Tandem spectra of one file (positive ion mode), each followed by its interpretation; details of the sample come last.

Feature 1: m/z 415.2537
mz[89.0601]=100 <C4H9O2+ (piece *CCOCCO)>
mz[133.0855]=65 <C6H13O3+ (piece *CCOCCOCCO)>
mz[177.1112]=34 <C8H17O4+ (piece *CCOCCOCCOCCO)>
mz[415.2570]=18 <precursor>
mz[134.0915]=15
mz[202.1071]=13
mz[350.2444]=8
mz[322.1671]=8
mz[176.0415]=8
mz[107.0712]=8
mz[265.1559]=7
mz[333.9605]=7
mz[177.1652]=6
mz[283.0866]=6
mz[344.9786]=6
mz[349.1856]=6 <C16H29O8+>
mz[95.0807]=6
mz[123.1159]=6 <C9H15+>
mz[311.2975]=6
mz[131.0729]=6
mz[131.0927]=6
mz[396.1978]=6
mz[199.0746]=5 <C13H11O2+>
mz[218.0848]=5
mz[390.1367]=5
mz[285.1753]=5
mz[168.9887]=5
mz[179.1233]=5
Assignment: [M+H]+ of C18H38O10, probably Nonaethylene glycol, OCCOCCOCCOCCOCCOCCOCCOCCOCCO. Confidence 0.82. RT 1.8 min.
Chance of each structure for C18H38O10 [M+H]+: Nonaethylene glycol, OCCOCCOCCOCCOCCOCCOCCOCCOCCO (82%); OCCOCCOCCOCC(COCCO)COCCOCCOCCO (4%); OCCOCCOCCOCCOCCOCC(O)CCC(CO)(CO)CO (3%); not listed (11%)

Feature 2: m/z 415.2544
mz[89.0598]=100 <C4H9O2+ (piece *CCOCCO)>
mz[133.0860]=67 <C6H13O3+ (piece *CCOCCOCCO)>
mz[177.1102]=21
mz[283.1775]=16
mz[87.0430]=12 <C4H7O2+>
mz[231.8651]=10
mz[103.0389]=9 <C4H7O3+>
mz[131.0874]=8
mz[178.1243]=8
mz[256.8157]=8
mz[290.1897]=7
mz[415.2499]=7 <precursor>
mz[86.0962]=7
mz[95.0831]=7
mz[135.0994]=6
mz[216.0164]=6
mz[116.9289]=6
mz[121.0460]=6
mz[137.0694]=6
mz[216.1236]=6
mz[318.8648]=6
mz[345.0088]=6
mz[270.0873]=6
mz[314.1909]=6
mz[123.1160]=6 <C9H15+>
mz[207.0705]=6
mz[297.1308]=6
mz[354.2961]=5
Assignment: [M+H]+ of C18H38O10, probably Nonaethylene glycol, OCCOCCOCCOCCOCCOCCOCCOCCOCCO. Confidence 0.82. RT 1.8 min.
Chance of each structure for C18H38O10 [M+H]+: Nonaethylene glycol, OCCOCCOCCOCCOCCOCCOCCOCCOCCO (82%); COCOCOCCCOCOCCCOCOCCCOCCOCCO (3%); OCCOCCOCCOCC(COCCO)COCCOCCOCCO (3%); not listed (12%)

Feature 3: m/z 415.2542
mz[89.0595]=100 <C4H9O2+ (piece *CCOCCO)>
mz[133.0861]=87 <C6H13O3+ (piece *CCOCCOCCO)>
mz[177.1123]=26 <C8H17O4+ (piece *CCOCCOCCOCCO)>
mz[178.1167]=23
mz[90.0655]=11
mz[415.2593]=10
mz[186.0786]=8
mz[400.7369]=8
mz[319.8448]=8
mz[195.1237]=7
mz[261.0464]=7
mz[107.0660]=7
mz[264.0130]=7
mz[358.0964]=7
mz[399.2375]=7
mz[91.0754]=7 <C4H11O2+ (piece *CCOCCO)>
mz[218.2031]=7
mz[342.2429]=6
mz[299.2037]=6
mz[371.2145]=6
mz[413.2715]=6
mz[363.1006]=6
mz[413.2345]=6
mz[413.3388]=6
mz[87.0447]=5 <C4H7O2+>
mz[251.1162]=5
mz[386.2561]=5
mz[134.0850]=5
Assignment: [M+H]+ of C18H38O10, probably Nonaethylene glycol, OCCOCCOCCOCCOCCOCCOCCOCCOCCO. A better scan would help confirm this. Confidence 0.76. RT 1.8 min.
Chance of each structure for C18H38O10 [M+H]+: Nonaethylene glycol, OCCOCCOCCOCCOCCOCCOCCOCCOCCO (76%); COCOCOCCCOCOCCCOCOCCCOCCOCCO (3%); OCCOCCOCCOCC(COCCO)COCCOCCOCCO (3%); not listed (18%)

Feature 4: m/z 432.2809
mz[133.0856]=100 <C6H13O3+ (piece *CCOCCOCCO)>
mz[415.2531]=65 <C18H39O10+>
mz[177.1111]=51 <C8H17O4+ (piece *CCOCCOCCOCCO)>
mz[89.0595]=49 <C4H9O2+ (piece *CCOCCO)>
mz[178.1178]=10
mz[416.2602]=9
mz[371.2272]=9 <C16H35O9+ (piece *OCCOCCOCCOCCOCCOCCOCCOCCO)>
mz[221.1390]=8 <C10H21O5+ (piece *CCOCCOCCOCCOCCO)>
mz[134.0884]=7
mz[131.0698]=6 <C6H11O3+>
mz[87.0429]=6
mz[432.2802]=6 <precursor>
mz[327.1954]=4
mz[108.0776]=4
Assignment: [M+NH4]+ of C18H38O10, probably Nonaethylene glycol, OCCOCCOCCOCCOCCOCCOCCOCCOCCO. Likely class: Organooxygen compounds. Confidence 0.84. RT 1.8 min.
Chance of each structure for C18H38O10 [M+NH4]+: Nonaethylene glycol, OCCOCCOCCOCCOCCOCCOCCOCCOCCO (84%); not listed (16%)

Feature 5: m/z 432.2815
mz[133.0869]=100
mz[415.2545]=75 <C18H39O10+>
mz[89.0590]=63 <C4H9O2+>
mz[177.1126]=42 <C8H17O4+>
mz[221.1402]=16 <C13H19NO2+•>
mz[416.2583]=14
mz[327.2011]=12 <C14H31O8+>
mz[90.0631]=10
mz[432.2769]=8 <precursor>
mz[134.0883]=8
mz[371.2325]=6
mz[265.1703]=5
mz[283.1811]=5
mz[107.0688]=4
Assignment: Composition C18H42NO10+; not identified further. Likely class: Organooxygen compounds. Confidence 1.00. RT 1.8 min.

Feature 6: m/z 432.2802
mz[133.0861]=100 <C6H13O3+ (piece *CCOCCOCCO)>
mz[415.2573]=81
mz[89.0598]=67 <C4H9O2+ (piece *CCOCCO)>
mz[177.1117]=52 <C8H17O4+ (piece *CCOCCOCCOCCO)>
mz[416.2535]=14
mz[432.2766]=12 <precursor>
mz[265.1620]=10
mz[283.1709]=8
mz[221.1342]=7
mz[107.0692]=6 <C4H11O3+ (piece *OCCOCCO)>
mz[134.0835]=6
mz[327.2029]=4
Assignment: [M+NH4]+ of C18H38O10, probably Nonaethylene glycol, OCCOCCOCCOCCOCCOCCOCCOCCOCCO. Likely class: Organooxygen compounds. Confidence 0.84. RT 1.9 min.
Chance of each structure for C18H38O10 [M+NH4]+: Nonaethylene glycol, OCCOCCOCCOCCOCCOCCOCCOCCOCCO (84%); not listed (16%)

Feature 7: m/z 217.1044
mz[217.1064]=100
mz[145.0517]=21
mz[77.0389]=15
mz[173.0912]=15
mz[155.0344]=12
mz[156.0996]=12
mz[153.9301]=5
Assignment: Low-mass fragments fit 173.0912 C7H13N2O3+, 77.0389 C6H5+. RT 1.9 min.

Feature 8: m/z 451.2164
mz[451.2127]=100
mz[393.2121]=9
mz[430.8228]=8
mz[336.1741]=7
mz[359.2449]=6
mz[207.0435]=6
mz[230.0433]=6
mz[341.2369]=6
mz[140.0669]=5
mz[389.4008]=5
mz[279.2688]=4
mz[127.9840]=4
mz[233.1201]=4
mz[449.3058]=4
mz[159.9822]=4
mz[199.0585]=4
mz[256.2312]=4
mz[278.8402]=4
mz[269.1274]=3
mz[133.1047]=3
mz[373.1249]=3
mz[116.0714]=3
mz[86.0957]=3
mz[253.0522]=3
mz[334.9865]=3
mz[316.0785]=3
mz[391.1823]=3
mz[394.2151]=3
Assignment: Low-mass fragments fit 116.0714 C5H10NO2+, 86.0957 C5H12N+. Commonly read as 86.0957 (leucine or isoleucine immonium), though other structures fit. RT 1.9 min.

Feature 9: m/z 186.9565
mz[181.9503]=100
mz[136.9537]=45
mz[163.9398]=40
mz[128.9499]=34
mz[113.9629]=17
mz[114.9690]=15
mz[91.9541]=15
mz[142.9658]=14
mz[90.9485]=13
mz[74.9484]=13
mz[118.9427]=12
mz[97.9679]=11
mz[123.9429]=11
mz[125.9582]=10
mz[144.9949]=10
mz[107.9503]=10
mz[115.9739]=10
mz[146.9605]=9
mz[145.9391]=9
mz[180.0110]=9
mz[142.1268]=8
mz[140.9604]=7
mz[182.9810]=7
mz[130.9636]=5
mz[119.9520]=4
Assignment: Reads as inorganic or metal-containing ion. Confidence 0.65. RT 1.9 min.

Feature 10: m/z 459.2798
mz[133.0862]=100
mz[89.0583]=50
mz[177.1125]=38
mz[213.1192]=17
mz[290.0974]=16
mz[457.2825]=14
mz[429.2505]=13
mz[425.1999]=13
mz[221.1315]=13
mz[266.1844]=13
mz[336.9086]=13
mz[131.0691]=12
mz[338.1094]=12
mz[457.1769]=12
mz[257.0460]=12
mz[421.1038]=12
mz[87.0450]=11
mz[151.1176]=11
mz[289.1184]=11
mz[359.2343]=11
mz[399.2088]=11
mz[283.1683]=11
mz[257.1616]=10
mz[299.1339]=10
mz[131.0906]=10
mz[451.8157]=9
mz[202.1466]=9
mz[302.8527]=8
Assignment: [M+H]+ of C20H42O11, probably decaethylene glycol, OCCOCCOCCOCCOCCOCCOCCOCCOCCOCCO. RT 1.9 min.

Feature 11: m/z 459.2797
mz[89.0586]=100 <C4H9O2+ (piece *CCOCCO)>
mz[133.0855]=70 <C6H13O3+ (piece *CCOCCOCCO)>
mz[177.1110]=64 <C8H17O4+ (piece *CCOCCOCCOCCO)>
mz[415.2531]=29 <C18H39O10+>
mz[416.2595]=21
mz[357.2242]=18
mz[107.0682]=17
mz[131.0676]=17
mz[168.9973]=16 <C3H5O8+>
mz[215.0149]=15
mz[431.6844]=15
mz[197.0760]=15
mz[117.0687]=13 <C9H9+>
mz[221.1391]=13 <C10H21O5+ (piece *CCOCCOCCOCCOCCO)>
mz[376.8004]=13
mz[258.0792]=12
mz[107.0822]=12
mz[340.7591]=12
mz[315.1917]=12
mz[173.1301]=11
mz[314.1764]=11
mz[335.1689]=10
mz[365.8412]=10
mz[456.2104]=10
mz[330.9760]=10
mz[371.2183]=10
mz[375.2189]=10
mz[276.8724]=9
Assignment: [M+H]+ of C20H42O11, probably decaethylene glycol, OCCOCCOCCOCCOCCOCCOCCOCCOCCOCCO. Confidence 0.79. RT 1.9 min.
Chance of each structure for C20H42O11 [M+H]+: decaethylene glycol, OCCOCCOCCOCCOCCOCCOCCOCCOCCOCCO (79%); not listed (21%)

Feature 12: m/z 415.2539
mz[89.0594]=100 <C4H9O2+ (piece *CCOCCO)>
mz[133.0856]=84 <C6H13O3+ (piece *CCOCCOCCO)>
mz[177.1133]=39
mz[415.2548]=16 <precursor>
mz[90.0623]=7
mz[371.2245]=6
mz[107.0704]=6 <C4H11O3+ (piece *OCCOCCO)>
mz[178.1136]=5
mz[131.0677]=5
Assignment: [M+H]+ of C18H38O10, probably Nonaethylene glycol, OCCOCCOCCOCCOCCOCCOCCOCCOCCO. Likely class: Organooxygen compounds. A better scan would help confirm this. Confidence 0.85. RT 1.9 min.
Chance of each structure for C18H38O10 [M+H]+: Nonaethylene glycol, OCCOCCOCCOCCOCCOCCOCCOCCOCCO (85%); not listed (15%)

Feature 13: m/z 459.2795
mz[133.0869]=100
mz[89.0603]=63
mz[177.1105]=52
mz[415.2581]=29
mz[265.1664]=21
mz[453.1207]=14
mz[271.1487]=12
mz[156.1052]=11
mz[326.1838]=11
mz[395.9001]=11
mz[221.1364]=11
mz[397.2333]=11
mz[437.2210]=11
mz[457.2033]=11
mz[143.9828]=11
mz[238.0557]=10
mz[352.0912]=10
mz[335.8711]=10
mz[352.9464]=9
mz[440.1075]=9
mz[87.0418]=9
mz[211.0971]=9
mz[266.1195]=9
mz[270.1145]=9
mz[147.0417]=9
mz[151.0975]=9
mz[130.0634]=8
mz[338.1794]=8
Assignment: Composition C20H43O11+; not identified further. RT 2.0 min.

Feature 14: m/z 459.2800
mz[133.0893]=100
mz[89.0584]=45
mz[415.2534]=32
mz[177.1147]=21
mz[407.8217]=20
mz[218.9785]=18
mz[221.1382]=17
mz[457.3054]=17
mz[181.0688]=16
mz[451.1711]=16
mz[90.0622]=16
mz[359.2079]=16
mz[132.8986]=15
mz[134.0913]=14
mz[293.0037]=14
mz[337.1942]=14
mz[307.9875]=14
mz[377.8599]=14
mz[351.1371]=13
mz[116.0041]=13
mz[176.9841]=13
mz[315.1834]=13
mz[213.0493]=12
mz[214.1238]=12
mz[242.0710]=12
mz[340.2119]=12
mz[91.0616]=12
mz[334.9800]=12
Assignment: Composition C20H43O11+; not identified further. Some main peaks are unassigned, so the spectrum may be mixed. RT 2.0 min.

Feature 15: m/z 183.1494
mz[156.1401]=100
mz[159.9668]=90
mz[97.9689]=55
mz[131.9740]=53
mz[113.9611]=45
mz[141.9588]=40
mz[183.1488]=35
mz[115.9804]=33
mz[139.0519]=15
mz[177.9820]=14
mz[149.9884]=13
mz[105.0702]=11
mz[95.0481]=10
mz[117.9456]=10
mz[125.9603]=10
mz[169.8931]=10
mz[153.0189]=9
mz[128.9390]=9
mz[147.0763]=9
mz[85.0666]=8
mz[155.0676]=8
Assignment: Reads as inorganic or metal-containing ion. A better scan would help confirm this. Confidence 0.73. RT 2.0 min.

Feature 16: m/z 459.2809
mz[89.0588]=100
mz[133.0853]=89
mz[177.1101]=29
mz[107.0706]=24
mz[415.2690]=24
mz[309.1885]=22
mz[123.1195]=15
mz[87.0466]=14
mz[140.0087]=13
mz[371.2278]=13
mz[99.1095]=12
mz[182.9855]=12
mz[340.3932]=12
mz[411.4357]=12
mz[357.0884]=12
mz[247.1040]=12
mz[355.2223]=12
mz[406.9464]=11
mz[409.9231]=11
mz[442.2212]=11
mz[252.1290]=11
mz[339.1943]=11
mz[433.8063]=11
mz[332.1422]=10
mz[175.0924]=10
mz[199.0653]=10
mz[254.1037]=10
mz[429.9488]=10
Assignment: Tentatively decaethylene glycol, OCCOCCOCCOCCOCCOCCOCCOCCOCCOCCO (C20H42O11, [M+H]+). RT 2.0 min.

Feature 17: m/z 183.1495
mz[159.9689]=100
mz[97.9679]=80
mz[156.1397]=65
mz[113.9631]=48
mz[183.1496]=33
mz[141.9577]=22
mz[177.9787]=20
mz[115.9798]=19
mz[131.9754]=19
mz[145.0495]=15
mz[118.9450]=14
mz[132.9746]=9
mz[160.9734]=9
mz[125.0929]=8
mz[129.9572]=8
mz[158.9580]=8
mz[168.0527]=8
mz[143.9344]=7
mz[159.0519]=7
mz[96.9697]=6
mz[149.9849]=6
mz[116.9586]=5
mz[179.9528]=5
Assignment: Reads as inorganic or metal-containing ion. A better scan would help confirm this. Confidence 0.71. RT 2.0 min.

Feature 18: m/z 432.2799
mz[133.0856]=100 <C6H13O3+ (piece *CCOCCOCCO)>
mz[415.2538]=97 <C18H39O10+>
mz[89.0596]=66 <C4H9O2+ (piece *CCOCCO)>
mz[177.1116]=56 <C8H17O4+ (piece *CCOCCOCCOCCO)>
mz[432.2811]=14 <precursor>
mz[221.1379]=12 <C10H21O5+ (piece *CCOCCOCCOCCOCCO)>
mz[416.2531]=12
mz[371.2274]=8 <C16H35O9+ (piece *OCCOCCOCCOCCOCCOCCOCCOCCO)>
mz[327.1991]=6 <C14H31O8+ (piece *OCCOCCOCCOCCOCCOCCOCCO)>
mz[134.0886]=5
mz[87.0428]=5
mz[131.0707]=5 <C6H11O3+>
mz[239.1505]=5
mz[283.1722]=5
Assignment: [M+NH4]+ of C18H38O10, probably Nonaethylene glycol, OCCOCCOCCOCCOCCOCCOCCOCCOCCO. Likely class: Organooxygen compounds. Confidence 0.86. RT 2.0 min.
Chance of each structure for C18H38O10 [M+NH4]+: Nonaethylene glycol, OCCOCCOCCOCCOCCOCCOCCOCCOCCO (86%); not listed (14%)

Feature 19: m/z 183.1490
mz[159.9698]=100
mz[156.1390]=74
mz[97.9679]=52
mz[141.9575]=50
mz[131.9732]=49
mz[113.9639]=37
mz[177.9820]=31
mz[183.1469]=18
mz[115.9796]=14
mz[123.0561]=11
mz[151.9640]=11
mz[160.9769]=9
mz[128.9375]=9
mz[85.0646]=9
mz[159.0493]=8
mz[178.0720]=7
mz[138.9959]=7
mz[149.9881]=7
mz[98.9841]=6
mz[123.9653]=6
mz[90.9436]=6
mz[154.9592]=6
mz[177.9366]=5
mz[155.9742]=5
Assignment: Likely formula C10H18N2O ([M+H]+, ion C10H19N2O+). Some main peaks are unassigned, so the spectrum may be mixed. RT 2.0 min.

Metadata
Organism: Homo sapiens
Acquired on: maXis
Material: feces (swab extract)
Extract: 90% ethanol-water
Study: AMG Veg 500 09222016
